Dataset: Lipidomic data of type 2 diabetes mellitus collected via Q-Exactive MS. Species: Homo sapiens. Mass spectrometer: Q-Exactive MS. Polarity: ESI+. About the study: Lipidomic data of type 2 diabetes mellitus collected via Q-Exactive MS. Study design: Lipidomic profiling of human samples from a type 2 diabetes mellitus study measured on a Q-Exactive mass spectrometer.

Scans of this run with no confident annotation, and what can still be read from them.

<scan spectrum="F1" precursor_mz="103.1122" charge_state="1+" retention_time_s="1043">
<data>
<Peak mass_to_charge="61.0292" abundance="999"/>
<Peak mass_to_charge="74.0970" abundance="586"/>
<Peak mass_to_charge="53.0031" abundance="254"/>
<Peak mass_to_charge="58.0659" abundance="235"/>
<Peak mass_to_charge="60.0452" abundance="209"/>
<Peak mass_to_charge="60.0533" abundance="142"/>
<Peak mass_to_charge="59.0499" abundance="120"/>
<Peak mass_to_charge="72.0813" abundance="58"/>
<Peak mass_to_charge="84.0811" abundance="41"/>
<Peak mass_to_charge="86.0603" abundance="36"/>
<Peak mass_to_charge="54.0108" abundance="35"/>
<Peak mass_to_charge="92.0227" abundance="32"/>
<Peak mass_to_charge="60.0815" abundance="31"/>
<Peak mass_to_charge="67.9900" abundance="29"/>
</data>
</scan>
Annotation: Small ions: 74.0970 C4H12N+, 72.0813 C4H10N+.

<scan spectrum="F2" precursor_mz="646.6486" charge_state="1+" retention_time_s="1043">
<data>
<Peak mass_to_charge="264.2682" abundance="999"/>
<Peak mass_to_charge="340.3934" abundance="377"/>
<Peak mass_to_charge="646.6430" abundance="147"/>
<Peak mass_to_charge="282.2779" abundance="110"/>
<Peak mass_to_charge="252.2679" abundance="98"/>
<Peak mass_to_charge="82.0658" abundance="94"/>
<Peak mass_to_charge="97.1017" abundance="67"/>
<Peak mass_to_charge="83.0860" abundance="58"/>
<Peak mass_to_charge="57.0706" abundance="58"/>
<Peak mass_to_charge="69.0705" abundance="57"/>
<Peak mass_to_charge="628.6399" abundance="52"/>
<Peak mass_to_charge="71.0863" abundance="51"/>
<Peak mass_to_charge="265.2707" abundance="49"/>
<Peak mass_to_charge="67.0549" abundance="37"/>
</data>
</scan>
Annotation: Ion formula C43H84NO2+; adduct and structure open.

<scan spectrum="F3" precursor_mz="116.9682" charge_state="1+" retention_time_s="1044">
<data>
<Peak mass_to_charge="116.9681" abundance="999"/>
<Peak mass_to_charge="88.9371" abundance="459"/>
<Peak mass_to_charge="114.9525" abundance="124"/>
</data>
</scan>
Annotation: Likely inorganic or metal-containing ion.
